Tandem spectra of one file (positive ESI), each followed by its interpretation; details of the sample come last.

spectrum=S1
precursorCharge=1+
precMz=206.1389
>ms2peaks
86.060: 0.313 <C4H8NO+>
88.076: 0.386 <C4H10NO+>
97.065: 0.408 <C6H9O+>
98.060: 0.282 <C5H8NO+>
99.044: 0.896 <C5H7O2+>
118.086: 0.435 <C5H12NO2+ loss of C4H8O2>
146.060: 0.388
147.047: 0.312
174.113: 0.739 <C8H16NO3+ loss of CH4O>
206.138: 1.000 <C9H20NO4+ (precursor)>
//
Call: Likely formula C9H19NO4 ([M+H]+, ion C9H20NO4+). It comes off at 1.2 min.

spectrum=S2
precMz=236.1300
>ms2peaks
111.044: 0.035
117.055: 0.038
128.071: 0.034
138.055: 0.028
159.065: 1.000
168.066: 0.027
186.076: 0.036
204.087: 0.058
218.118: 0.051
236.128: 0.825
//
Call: Best ion formula, uncertain: C13H18NO3+. It comes off at 1.1 min.

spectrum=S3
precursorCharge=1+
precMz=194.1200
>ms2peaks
121.089: 0.043 <C8H11N+•>
121.989: 0.018
135.044: 0.145 <C8H7O2+ loss of C3H9N>
141.971: 0.018
162.091: 0.027 <C10H12NO+ loss of CH4O>
170.973: 0.015
176.071: 0.016
176.107: 0.035 <C11H14NO+ loss of H2O>
176.144: 0.013
194.118: 1.000 <C11H16NO2+ (precursor)>
//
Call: Likely formula C11H15NO2 ([M+H]+, ion C11H16NO2+). It comes off at 1.4 min.

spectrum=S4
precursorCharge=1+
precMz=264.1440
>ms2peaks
84.960: 0.243
85.029: 0.674 <C4H5O2+>
97.029: 0.162 <C5H5O2+>
126.055: 0.547 <C6H8NO2+>
214.107: 0.194 <C10H16NO4+ loss of CH6O2>
218.118: 0.178
232.117: 0.780 <C10H18NO5+ loss of CH4O>
240.910: 1.000
246.113: 0.642
246.152: 0.169
//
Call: Likely formula C11H21NO6 ([M+H]+, ion C11H22NO6+). Likely class: Organooxygen compounds. A better scan would help confirm this. It comes off at 0.8 min.

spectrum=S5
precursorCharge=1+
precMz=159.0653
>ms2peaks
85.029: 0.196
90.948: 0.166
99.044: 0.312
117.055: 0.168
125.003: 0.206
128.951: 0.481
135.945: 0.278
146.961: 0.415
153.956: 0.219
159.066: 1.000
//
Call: The ion is C7H11O4+. May be an in-source fragment. Some main peaks are unassigned, so the spectrum may be mixed. It comes off at 1.3 min.

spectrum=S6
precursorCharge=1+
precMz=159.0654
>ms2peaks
76.928: 0.141
85.029: 0.355 <C4H5O2+ loss of C3H6O2>
97.008: 0.177
97.028: 0.206 <C5H5O2+ loss of C2H6O2>
99.044: 0.264 <C5H7O2+ loss of C2H4O2>
117.055: 0.177 <C5H9O3+ loss of C2H2O>
122.020: 0.177
125.003: 0.301
136.035: 0.149
159.065: 1.000 <C7H11O4+ (precursor)>
//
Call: Likely formula C7H10O4 ([M+H]+, ion C7H11O4+). It comes off at 0.7 min.

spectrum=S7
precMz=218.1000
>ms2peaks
84.045: 0.121 <C4H6NO+>
85.029: 1.000 <C4H5O2+>
98.060: 0.054 <C5H8NO+>
126.055: 0.183 <C6H8NO2+ loss of C3H8O3>
138.055: 0.105 <C7H8NO2+ loss of C2H8O3>
140.071: 0.061 <C7H10NO2+ loss of C2H6O3>
158.081: 0.047 <C7H12NO3+ loss of C2H4O2>
159.065: 0.183 <C7H11O4+ loss of C2H5NO>
168.065: 0.044 <C8H10NO3+ loss of CH6O2>
182.081: 0.045 <C9H12NO3+ loss of 2 H2O>
//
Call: Likely formula C9H15NO5 ([M+H]+, ion C9H16NO5+). It comes off at 1.0 min.

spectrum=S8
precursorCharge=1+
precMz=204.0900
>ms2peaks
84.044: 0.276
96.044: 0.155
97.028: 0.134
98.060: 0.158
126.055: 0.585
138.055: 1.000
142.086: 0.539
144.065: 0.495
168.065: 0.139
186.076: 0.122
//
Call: Fragments with one fitting formula: 138.055 C7H8NO2+, 98.060 C5H8NO+, 96.044 C5H6NO+, 84.044 C4H6NO+. It comes off at 0.9 min.

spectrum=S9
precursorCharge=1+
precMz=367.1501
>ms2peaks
144.081: 0.499 <C10H10N+>
156.081: 0.434 <C11H10N+>
170.060: 0.295 <C11H8NO+>
188.071: 0.409 <C11H10NO2+>
202.086: 0.455 <C12H12NO2+>
229.097: 0.668 <C13H13N2O2+>
230.081: 1.000 <C13H12NO3+>
247.108: 0.581 <C13H15N2O3+>
332.113: 0.333 <C17H18NO6+ loss of H2O + NH3>
367.151: 0.863 <C17H23N2O7+ (precursor)>
//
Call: Likely 1-beta-D-Glucopyranosyl-L-tryptophan, NC(Cc1cn(C2OC(CO)C(O)C(O)C2O)c2ccccc12)C(=O)O or a close isomer (C17H22N2O7, [M+H]+). It comes off at 1.4 min.
Possible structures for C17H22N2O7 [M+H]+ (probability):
  Tryptophan 2-C-mannoside, NC(Cc1c(C2OC(CO)C(O)C(O)C2O)[nH]c2ccccc12)C(=O)O, p=0.30
  O=C(O)C1Cc2c([nH]c3ccccc23)C(C(O)C(O)C(O)C(O)CO)N1, p=0.12
  1-beta-D-Glucopyranosyl-L-tryptophan, NC(Cc1cn(C2OC(CO)C(O)C(O)C2O)c2ccccc12)C(=O)O, p=0.10
  other, p=0.48

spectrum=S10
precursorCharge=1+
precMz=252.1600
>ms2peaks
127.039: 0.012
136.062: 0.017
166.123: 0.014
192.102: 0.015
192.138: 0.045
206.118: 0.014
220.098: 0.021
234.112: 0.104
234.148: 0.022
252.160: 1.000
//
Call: Best ion formula, uncertain: C14H22NO3+. It comes off at 1.3 min.

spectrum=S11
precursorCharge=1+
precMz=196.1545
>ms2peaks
75.044: 0.331 <C3H7O2+>
85.029: 0.211 <C4H5O2+>
87.044: 1.000 <C4H7O2+>
89.060: 0.104 <C4H9O2+>
90.063: 0.078
99.044: 0.076 <C5H7O2+ loss of C3H15NO2>
129.055: 0.196
136.076: 0.074
147.065: 0.246
178.086: 0.100
//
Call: Best ion formula, uncertain: C8H22NO4+. It comes off at 1.0 min.

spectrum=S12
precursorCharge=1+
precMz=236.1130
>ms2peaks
84.044: 0.033
111.044: 0.042 <C6H7O2+>
117.055: 0.039
126.055: 0.085
138.055: 0.043
159.065: 1.000 <C7H11O4+ loss of C2H7NO2>
168.065: 0.034
186.076: 0.039
204.087: 0.054 <C8H14NO5+ loss of CH4O>
218.119: 0.037
//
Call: [M+NH4]+ of C9H14O6, probably triacetin, CC(=O)OCC(COC(C)=O)OC(C)=O. It comes off at 1.0 min.
Possible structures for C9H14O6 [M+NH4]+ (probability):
  triacetin, CC(=O)OCC(COC(C)=O)OC(C)=O, p=0.78
  1,1-diacetyloxypropan-2-yl acetate, CC(=O)OC(C)C(OC(C)=O)OC(C)=O, p=0.04
  other, p=0.18

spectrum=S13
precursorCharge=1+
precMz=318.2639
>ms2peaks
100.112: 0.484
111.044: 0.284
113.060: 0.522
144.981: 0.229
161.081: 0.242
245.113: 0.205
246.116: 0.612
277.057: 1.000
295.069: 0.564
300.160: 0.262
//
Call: Fragments with one fitting formula: 161.081 C7H13O4+, 113.060 C6H9O2+, 111.044 C6H7O2+, 100.112 C6H14N+. It comes off at 1.2 min.

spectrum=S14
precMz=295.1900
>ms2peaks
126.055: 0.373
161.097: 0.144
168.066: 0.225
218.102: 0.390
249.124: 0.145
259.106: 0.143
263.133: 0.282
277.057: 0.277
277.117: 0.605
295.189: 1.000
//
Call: Unknown. It comes off at 1.2 min.

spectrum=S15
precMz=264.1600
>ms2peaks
83.049: 0.048 <C5H7O+>
85.028: 0.061 <C4H5O2+>
104.071: 0.098 <C4H10NO2+>
111.044: 0.109 <C6H7O2+>
126.055: 0.039 <C6H8NO2+>
128.070: 0.053 <C6H10NO2+>
129.055: 0.070 <C6H9O3+>
214.107: 0.046
232.118: 0.127
264.159: 1.000 <C15H22NO3+ (precursor)>
//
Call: The ion is C15H22NO3+. It comes off at 1.2 min.

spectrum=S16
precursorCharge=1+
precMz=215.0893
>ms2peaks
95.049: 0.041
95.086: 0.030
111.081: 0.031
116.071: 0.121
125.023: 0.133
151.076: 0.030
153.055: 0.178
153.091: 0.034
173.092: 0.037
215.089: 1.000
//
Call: Best ion formula, uncertain: C8H16NaO5+. It comes off at 1.2 min.

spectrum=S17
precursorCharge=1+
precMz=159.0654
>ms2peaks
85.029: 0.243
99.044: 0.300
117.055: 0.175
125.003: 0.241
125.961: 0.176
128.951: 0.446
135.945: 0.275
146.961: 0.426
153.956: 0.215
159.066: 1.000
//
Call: The ion is C7H11O4+. May be an in-source fragment. Some main peaks are unassigned, so the spectrum may be mixed. It comes off at 1.2 min.

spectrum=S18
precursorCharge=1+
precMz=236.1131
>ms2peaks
84.045: 0.121 <C4H6NO+>
97.028: 0.080 <C5H5O2+>
126.055: 0.352 <C6H8NO2+>
138.055: 0.406 <C7H8NO2+ loss of C2H10O4>
144.066: 0.207 <C6H10NO3+ loss of C3H8O3>
159.065: 1.000 <C7H11O4+ loss of C2H7NO2>
168.066: 0.113 <C8H10NO3+ loss of CH8O3>
186.076: 0.133 <C8H12NO4+ loss of CH6O2>
204.087: 0.155 <C8H14NO5+ loss of CH4O>
218.119: 0.080
//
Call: Likely formula C9H17NO6 ([M+H]+, ion C9H18NO6+). It comes off at 0.7 min.

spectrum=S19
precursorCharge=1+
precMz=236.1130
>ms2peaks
97.028: 0.023
117.055: 0.037
159.065: 1.000 <C7H11O4+ loss of C2H7NO2>
172.097: 0.026
218.118: 0.049
//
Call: [M+NH4]+ of C9H14O6, probably triacetin, CC(=O)OCC(COC(C)=O)OC(C)=O. It comes off at 1.2 min.
Possible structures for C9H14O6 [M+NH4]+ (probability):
  triacetin, CC(=O)OCC(COC(C)=O)OC(C)=O, p=0.80
  1,1-diacetyloxypropan-2-yl acetate, CC(=O)OC(C)C(OC(C)=O)OC(C)=O, p=0.04
  other, p=0.16

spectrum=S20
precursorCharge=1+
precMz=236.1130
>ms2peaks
84.045: 0.032
117.055: 0.040
126.055: 0.109
138.055: 0.117
144.066: 0.048
159.065: 1.000 <C7H11O4+ loss of C2H7NO2>
168.066: 0.027
186.076: 0.033
204.087: 0.037
//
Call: [M+NH4]+ of C9H14O6, probably triacetin, CC(=O)OCC(COC(C)=O)OC(C)=O. It comes off at 0.8 min.
Possible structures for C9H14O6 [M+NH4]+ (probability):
  triacetin, CC(=O)OCC(COC(C)=O)OC(C)=O, p=0.77
  1,1-diacetyloxypropan-2-yl acetate, CC(=O)OC(C)C(OC(C)=O)OC(C)=O, p=0.04
  other, p=0.19

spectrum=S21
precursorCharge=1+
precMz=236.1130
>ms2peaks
97.029: 0.027
117.055: 0.041 <C5H9O3+>
159.065: 1.000 <C7H11O4+ loss of C2H7NO2>
218.118: 0.046
//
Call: [M+NH4]+ of C9H14O6, probably triacetin, CC(=O)OCC(COC(C)=O)OC(C)=O. It comes off at 1.3 min.
Possible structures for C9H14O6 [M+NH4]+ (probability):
  triacetin, CC(=O)OCC(COC(C)=O)OC(C)=O, p=0.81
  1,1-diacetyloxypropan-2-yl acetate, CC(=O)OC(C)C(OC(C)=O)OC(C)=O, p=0.04
  other, p=0.15

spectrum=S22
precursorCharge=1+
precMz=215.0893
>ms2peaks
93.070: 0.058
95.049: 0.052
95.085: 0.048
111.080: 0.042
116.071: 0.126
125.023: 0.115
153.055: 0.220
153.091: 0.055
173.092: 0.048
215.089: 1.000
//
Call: Best ion formula, uncertain: C8H16NaO5+. It comes off at 1.1 min.

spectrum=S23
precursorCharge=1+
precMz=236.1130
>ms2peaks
84.045: 0.224 <C4H6NO+>
97.028: 0.082 <C5H5O2+>
98.060: 0.123 <C5H8NO+>
126.055: 0.650 <C6H8NO2+>
138.055: 1.000 <C7H8NO2+ loss of C2H10O4>
144.066: 0.308 <C6H10NO3+ loss of C3H8O3>
159.065: 0.874 <C7H11O4+ loss of C2H7NO2>
168.066: 0.254 <C8H10NO3+ loss of CH8O3>
186.076: 0.229 <C8H12NO4+ loss of CH6O2>
204.087: 0.230 <C8H14NO5+ loss of CH4O>
//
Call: Likely Methyl 2-acetamido-2-deoxy-glucopyranoside, COC1OC(CO)C(O)C(O)C1NC(C)=O or a close isomer (C9H17NO6, [M+H]+). Likely class: Organooxygen compounds. It comes off at 0.9 min.

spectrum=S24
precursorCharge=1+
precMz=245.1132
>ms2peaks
111.044: 0.033 <C6H7O2+>
115.039: 0.020 <C5H7O3+>
137.071: 0.022 <C7H9N2O+>
144.066: 0.020 <C6H10NO3+>
186.100: 0.218
199.109: 0.027 <C9H15N2O3+ loss of CH2O2>
209.092: 0.043 <C10H13N2O3+ loss of 2 H2O>
227.104: 0.020
230.090: 0.141 <C9H14N2O5+•>
245.113: 1.000 <C10H17N2O5+ (precursor)>
//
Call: [M+H]+ of C10H16N2O5, probably Palythine, COC1=C(NCC(=O)O)CC(O)(CO)CC1=N. Likely class: Carboxylic acids and derivatives. It comes off at 0.7 min.
Possible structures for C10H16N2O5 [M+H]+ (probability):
  Palythine, COC1=C(NCC(=O)O)CC(O)(CO)CC1=N, p=0.76
  other, p=0.24

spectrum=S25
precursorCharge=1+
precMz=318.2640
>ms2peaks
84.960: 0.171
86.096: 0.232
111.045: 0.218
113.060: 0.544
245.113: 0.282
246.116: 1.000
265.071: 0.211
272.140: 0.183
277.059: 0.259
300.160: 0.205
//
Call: Fragments with one fitting formula: 113.060 C6H9O2+, 111.045 C6H7O2+, 86.096 C5H12N+. It comes off at 1.4 min.

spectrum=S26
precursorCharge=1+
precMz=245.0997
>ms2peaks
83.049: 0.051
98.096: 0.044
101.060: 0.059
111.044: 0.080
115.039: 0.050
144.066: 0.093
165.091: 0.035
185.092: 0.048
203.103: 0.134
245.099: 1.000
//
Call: Fragments with one fitting formula: 101.060 C5H9O2+, 98.096 C6H12N+, 83.049 C5H7O+. It comes off at 1.3 min.

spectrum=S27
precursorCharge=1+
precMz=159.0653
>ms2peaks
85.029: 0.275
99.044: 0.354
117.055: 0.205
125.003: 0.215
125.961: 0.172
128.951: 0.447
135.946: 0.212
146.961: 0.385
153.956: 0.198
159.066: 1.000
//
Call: The ion is C7H11O4+. May be an in-source fragment. It comes off at 1.1 min.

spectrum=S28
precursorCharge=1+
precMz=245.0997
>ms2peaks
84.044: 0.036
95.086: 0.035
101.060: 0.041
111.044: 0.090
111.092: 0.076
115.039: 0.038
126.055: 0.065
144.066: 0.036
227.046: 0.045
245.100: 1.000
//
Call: Best ion formula, uncertain: C9H18NaO6+. A better scan would help confirm this. It comes off at 0.9 min.

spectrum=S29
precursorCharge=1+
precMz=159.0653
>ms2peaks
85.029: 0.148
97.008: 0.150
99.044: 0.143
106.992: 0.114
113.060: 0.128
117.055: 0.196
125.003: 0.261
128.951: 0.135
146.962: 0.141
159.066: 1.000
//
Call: The ion is C7H11O4+. May be an in-source fragment. It comes off at 0.8 min.

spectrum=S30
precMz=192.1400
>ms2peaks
88.022: 0.018
98.060: 0.021 <C5H8NO+ loss of C7H10>
100.076: 0.020 <C5H10NO+ loss of C7H8>
118.086: 0.022
119.049: 0.208 <C8H7O+ loss of C4H11N>
119.994: 0.071
160.097: 0.051
174.091: 0.017
174.128: 0.022 <C12H16N+ loss of H2O>
192.138: 1.000 <C12H18NO+ (precursor)>
//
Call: Tentatively DEET, CCN(CC)C(=O)c1cccc(C)c1 or a related isomer (C12H17NO, [M+H]+). Likely class: Benzene and substituted derivatives. It comes off at 0.7 min.
Possible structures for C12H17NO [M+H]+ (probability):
  DEET, CCN(CC)C(=O)c1cccc(C)c1, p=0.21
  other, p=0.79

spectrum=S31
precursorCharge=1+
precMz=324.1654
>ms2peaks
87.044: 0.156 <C4H7O2+>
98.060: 0.132 <C5H8NO+>
116.071: 0.091 <C5H10NO2+>
130.086: 0.578 <C6H12NO2+>
146.081: 0.189 <C6H12NO3+>
160.097: 0.322 <C7H14NO3+>
274.128: 0.224 <C12H20NO6+ loss of CH6O2>
292.139: 1.000 <C12H22NO7+ loss of CH4O>
306.154: 0.161 <C13H24NO7+ loss of H2O>
324.167: 0.700 <C13H26NO8+ (precursor)>
//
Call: The ion is C13H26NO8+. A better scan would help confirm this. It comes off at 0.9 min.

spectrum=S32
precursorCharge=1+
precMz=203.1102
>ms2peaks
81.070: 0.168 <C6H9+>
83.049: 0.061 <C5H7O+>
95.086: 0.203 <C7H11+>
97.065: 0.164 <C6H9O+>
99.044: 1.000 <C5H7O2+>
123.080: 0.134 <C8H11O+ loss of C2H8OS>
125.096: 0.047 <C8H13O+ loss of C2H6OS>
141.091: 0.462 <C8H13O2+ loss of C2H6S>
170.105: 0.047
203.110: 0.373 <C10H19O2S+ (precursor)>
//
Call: Best ion formula, uncertain: C10H19O2S+. It comes off at 1.2 min.

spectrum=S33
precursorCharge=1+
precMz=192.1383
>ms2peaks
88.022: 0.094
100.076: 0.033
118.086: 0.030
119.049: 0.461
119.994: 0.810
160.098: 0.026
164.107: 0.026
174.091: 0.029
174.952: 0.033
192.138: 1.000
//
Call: The ion is C12H18NO+. A better scan would help confirm this. It comes off at 1.2 min.

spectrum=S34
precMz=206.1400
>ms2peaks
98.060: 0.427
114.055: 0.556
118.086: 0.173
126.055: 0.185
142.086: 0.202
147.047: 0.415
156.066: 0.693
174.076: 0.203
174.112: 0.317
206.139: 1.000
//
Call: Fragments with one fitting formula: 174.112 C8H16NO3+, 118.086 C5H12NO2+. It comes off at 1.0 min.

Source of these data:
Source given for the study: environmental samples
Acquired on: Q Exactive
Extract: solid-phase extraction (PPL)
Material: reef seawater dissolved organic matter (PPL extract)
Setting: coral reef, Moorea
Data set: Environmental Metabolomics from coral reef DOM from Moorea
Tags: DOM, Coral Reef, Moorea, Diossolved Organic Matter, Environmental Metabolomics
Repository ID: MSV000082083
